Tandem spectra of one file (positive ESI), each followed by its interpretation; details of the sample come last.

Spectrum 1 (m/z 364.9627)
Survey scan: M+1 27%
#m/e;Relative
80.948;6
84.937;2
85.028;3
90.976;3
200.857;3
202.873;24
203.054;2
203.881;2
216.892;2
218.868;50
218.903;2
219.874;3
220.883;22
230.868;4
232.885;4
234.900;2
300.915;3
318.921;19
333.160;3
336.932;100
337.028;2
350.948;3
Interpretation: Reads as inorganic or metal-containing ion. RT = 17.4 min Energy setting: 32.

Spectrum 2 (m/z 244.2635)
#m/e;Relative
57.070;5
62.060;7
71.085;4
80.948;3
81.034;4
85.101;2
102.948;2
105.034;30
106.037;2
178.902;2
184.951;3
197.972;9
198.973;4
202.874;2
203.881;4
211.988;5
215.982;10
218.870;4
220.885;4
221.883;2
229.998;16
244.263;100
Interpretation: C15H34NO+; most likely C15H33NO as [M+H]+. No structure assigned. The spectrum may be mixed. RT = 17.4 min Energy setting: 32.

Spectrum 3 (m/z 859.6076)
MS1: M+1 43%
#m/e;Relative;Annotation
80.948;2;
184.074;4;
302.815;2;
315.151;2;
413.303;2;
441.298;100;C26H42NaO4+
441.406;1;
533.344;2;
Interpretation: Best ion formula, uncertain: C52H84NaO8+. Class: Benzene and substituted derivatives. RT = 17.4 min Energy setting: 32.

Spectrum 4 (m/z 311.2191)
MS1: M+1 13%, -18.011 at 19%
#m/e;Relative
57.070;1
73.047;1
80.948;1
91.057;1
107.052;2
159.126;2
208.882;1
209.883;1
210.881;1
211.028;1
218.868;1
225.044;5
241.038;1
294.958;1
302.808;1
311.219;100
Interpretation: Probably not a sample metabolite as such: magnesium adduct ion, MgC18H32ONa+. RT = 17.4 min Energy setting: 32.

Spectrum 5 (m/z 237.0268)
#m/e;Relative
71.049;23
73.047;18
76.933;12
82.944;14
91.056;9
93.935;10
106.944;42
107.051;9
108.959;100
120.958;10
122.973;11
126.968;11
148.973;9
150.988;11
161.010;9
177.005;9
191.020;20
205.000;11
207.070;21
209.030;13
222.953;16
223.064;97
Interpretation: By mass alone: 71.049 C4H7O+. The spectrum may be mixed. RT = 17.4 min Energy setting: 32.

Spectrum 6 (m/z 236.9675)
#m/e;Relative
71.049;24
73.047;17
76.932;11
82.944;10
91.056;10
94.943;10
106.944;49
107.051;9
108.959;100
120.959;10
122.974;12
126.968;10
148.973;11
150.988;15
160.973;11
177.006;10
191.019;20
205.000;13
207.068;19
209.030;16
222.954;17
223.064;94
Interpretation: Probably not a sample metabolite as such: iron adduct ion, FeC4H6N4O3Na+. The spectrum may be mixed. RT = 17.4 min Energy setting: 32.

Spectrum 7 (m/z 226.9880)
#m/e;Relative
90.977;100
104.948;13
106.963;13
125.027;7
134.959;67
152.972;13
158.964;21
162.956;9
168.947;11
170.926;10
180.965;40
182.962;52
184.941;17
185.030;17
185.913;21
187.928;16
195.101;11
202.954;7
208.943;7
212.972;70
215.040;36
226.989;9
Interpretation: Reads as inorganic or metal-containing ion. The spectrum may be mixed. RT = 17.4 min Energy setting: 32.

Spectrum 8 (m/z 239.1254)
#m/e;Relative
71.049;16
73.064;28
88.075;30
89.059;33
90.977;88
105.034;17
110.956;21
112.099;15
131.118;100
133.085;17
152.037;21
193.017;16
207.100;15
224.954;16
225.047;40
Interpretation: Best ion formula, uncertain: C11H20NaO4+. This spectrum alone may not be enough to confirm it. The spectrum may be mixed. RT = 17.4 min Energy setting: 32.

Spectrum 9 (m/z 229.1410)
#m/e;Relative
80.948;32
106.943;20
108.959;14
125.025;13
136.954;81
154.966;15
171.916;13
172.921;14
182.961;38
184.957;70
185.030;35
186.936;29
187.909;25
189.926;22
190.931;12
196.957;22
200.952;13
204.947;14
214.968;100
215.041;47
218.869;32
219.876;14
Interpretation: Reads as inorganic or metal-containing ion. The spectrum may be mixed. RT = 17.4 min Energy setting: 32.

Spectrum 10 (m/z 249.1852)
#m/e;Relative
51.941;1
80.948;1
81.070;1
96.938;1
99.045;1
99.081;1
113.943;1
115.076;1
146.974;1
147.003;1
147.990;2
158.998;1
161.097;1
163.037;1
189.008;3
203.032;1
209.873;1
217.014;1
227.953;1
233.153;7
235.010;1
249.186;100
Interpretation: Ion formula C16H25O2+; adduct and structure open. A better scan would help confirm this. The spectrum may be mixed. RT = 17.4 min Energy setting: 32.

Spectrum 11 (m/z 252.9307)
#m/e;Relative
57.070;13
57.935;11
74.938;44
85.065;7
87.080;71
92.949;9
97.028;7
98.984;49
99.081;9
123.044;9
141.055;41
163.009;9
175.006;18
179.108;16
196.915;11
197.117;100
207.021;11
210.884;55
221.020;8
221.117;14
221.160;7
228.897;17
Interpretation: Precursor loses C3H6 to 210.884. The spectrum may be mixed. RT = 17.4 min Energy setting: 32.

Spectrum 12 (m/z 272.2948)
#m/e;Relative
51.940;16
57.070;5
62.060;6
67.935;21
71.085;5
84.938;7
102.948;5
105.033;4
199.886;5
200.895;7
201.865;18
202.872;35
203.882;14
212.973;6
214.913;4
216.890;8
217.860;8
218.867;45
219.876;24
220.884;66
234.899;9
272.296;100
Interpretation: Reads as inorganic or metal-containing ion. The spectrum may be mixed. RT = 17.4 min Energy setting: 32.

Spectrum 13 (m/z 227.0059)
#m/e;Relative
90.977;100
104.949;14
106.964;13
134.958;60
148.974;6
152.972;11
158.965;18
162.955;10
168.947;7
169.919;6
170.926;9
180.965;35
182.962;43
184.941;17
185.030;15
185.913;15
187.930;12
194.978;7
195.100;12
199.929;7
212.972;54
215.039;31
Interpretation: Reads as inorganic or metal-containing ion. The spectrum may be mixed. RT = 17.4 min Energy setting: 32.

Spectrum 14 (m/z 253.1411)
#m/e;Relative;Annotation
57.070;5;C4H9+ (loss of C8H13NaO4)
74.938;22;
75.936;5;
85.065;4;C5H9O+ (loss of C7H13NaO3)
87.080;38;C5H11O+ (loss of C7H11NaO3)
90.977;6;
92.948;5;
98.984;19;
123.044;4;C7H7O2+ (loss of C5H15NaO2)
141.055;19;C7H9O3+ (loss of C5H13NaO)
175.007;7;
179.107;9;C11H15O2+ (loss of CH7NaO2)
193.877;4;
196.916;5;
197.117;52;C11H17O3+ (loss of CH5NaO)
207.017;5;
210.884;22;
211.884;9;
221.076;4;
221.117;5;
228.895;7;
253.142;100;precursor
Interpretation: Best ion formula, uncertain: C12H22NaO4+. This spectrum alone may not be enough to confirm it. The spectrum may be mixed. RT = 17.4 min Energy setting: 32.

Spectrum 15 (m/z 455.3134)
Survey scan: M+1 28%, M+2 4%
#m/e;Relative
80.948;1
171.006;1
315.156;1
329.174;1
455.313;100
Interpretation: Best ion formula, uncertain: C27H44NaO4+. A better scan would help confirm this. RT = 17.4 min Energy setting: 32.

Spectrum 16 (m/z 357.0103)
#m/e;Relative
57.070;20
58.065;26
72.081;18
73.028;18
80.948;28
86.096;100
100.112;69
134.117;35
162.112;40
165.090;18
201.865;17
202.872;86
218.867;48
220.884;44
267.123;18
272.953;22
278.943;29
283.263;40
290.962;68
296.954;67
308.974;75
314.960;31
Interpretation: Reads as inorganic or metal-containing ion. RT = 17.4 min Energy setting: 32.

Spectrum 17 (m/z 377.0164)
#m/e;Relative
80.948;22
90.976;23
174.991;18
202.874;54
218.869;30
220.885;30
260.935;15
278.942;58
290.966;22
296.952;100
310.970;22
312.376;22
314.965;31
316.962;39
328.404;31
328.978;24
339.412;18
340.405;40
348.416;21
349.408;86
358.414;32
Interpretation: Reads as inorganic or metal-containing ion. A better scan would help confirm this. RT = 17.4 min Energy setting: 32.

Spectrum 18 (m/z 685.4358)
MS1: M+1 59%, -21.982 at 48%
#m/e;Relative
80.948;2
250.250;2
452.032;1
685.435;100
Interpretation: Ion formula C42H63NaO4P+; adduct and structure open. Another ion of the same compound would help confirm this. RT = 17.4 min Energy setting: 32.

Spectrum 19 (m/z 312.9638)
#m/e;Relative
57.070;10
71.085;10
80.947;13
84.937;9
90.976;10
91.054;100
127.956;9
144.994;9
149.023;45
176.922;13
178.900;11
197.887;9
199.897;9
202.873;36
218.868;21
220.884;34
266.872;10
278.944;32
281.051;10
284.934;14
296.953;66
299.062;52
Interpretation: By mass alone: 91.054 C7H7+, 71.085 C5H11+, 57.070 C4H9+. Possible markers: 91.054 (benzyl or tropylium). The spectrum may be mixed. RT = 17.4 min Energy setting: 32.

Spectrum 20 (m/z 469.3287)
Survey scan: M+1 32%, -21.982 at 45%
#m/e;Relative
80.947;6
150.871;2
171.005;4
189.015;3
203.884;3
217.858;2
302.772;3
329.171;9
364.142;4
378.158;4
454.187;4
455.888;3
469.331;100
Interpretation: Best ion formula, uncertain: C28H46NaO4+. RT = 17.4 min Energy setting: 32.

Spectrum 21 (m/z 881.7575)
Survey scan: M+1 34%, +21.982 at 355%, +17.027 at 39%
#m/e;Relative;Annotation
67.054;3;C5H7+
69.070;4;C5H9+
71.086;2;C5H11+
81.070;5;C6H9+
83.085;4;C6H11+
85.101;1;C6H13+
93.069;2;C7H9+
95.085;6;C7H11+
97.100;3;C7H13+
97.965;3;
109.101;4;C8H13+
121.101;2;C9H13+
123.118;2;C9H15+
135.117;3;C10H15+
149.134;1;
247.244;2;
265.254;2;
577.519;9;
599.503;12;
603.529;5;
625.516;5;C39H70NaO4+
881.758;100;precursor
Interpretation: C55H102NaO6+; most likely C55H102O6 as [M+Na]+. No structure assigned. Class: Glycerolipids. RT = 17.4 min Energy setting: 32.

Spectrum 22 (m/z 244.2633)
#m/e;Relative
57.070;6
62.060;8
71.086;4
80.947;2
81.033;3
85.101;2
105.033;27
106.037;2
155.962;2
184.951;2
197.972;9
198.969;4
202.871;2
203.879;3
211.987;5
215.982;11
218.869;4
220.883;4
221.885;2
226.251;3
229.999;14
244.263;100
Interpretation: C15H34NO+; most likely C15H33NO as [M+H]+. No structure assigned. The spectrum may be mixed. RT = 17.4 min Energy setting: 32.

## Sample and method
Source: Homo sapiens
Mass spectrometer: Thermo Q Exactive HF-X Orbitrap
Birth outcome: Not-live birth
Clinical group: normal semen quality
Material: seminal plasma
Sample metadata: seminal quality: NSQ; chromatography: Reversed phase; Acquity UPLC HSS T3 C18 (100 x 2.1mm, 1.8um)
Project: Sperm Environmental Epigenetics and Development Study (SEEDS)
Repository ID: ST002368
